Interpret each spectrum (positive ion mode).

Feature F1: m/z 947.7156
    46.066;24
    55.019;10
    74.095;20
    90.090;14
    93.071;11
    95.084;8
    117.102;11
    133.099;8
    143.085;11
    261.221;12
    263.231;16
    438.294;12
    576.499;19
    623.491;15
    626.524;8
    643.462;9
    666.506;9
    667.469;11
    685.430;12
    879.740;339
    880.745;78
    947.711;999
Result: Small ions: 74.095 C4H12N+, 46.066 C2H8N+.

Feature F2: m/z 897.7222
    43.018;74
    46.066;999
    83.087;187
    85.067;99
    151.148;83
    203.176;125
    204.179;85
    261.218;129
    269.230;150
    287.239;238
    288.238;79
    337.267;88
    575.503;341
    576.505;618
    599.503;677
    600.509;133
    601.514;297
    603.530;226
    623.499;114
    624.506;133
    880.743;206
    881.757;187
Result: Small ions: 46.066 C2H8N+, 43.018 C2H3O+.

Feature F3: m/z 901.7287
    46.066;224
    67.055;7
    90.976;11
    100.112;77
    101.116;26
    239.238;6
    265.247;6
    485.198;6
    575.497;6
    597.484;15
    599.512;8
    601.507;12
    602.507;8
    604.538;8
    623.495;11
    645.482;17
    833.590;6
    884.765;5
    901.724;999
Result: Small ions: 100.112 C6H14N+, 46.066 C2H8N+.

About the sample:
Organism or sample type: Homo sapiens
MS platform: 6545 Q-TOF LC/MS
Study: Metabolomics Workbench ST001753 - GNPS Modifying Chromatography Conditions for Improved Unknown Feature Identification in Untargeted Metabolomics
Keywords: GNPS
